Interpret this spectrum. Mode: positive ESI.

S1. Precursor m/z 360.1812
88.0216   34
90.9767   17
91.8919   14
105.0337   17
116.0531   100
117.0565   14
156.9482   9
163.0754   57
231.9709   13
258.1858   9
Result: Best ion formula, uncertain: C20H26NO5+. A better scan would help confirm this. Much of the strong signal is not assigned to this ion. Eluted at 324 s.

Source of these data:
Organism: Homo sapiens
Mass spectrometer: Q Exactive
Study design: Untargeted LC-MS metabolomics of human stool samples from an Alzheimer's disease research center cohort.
Material: stool
Title: U19 Stanford ADRC Samples
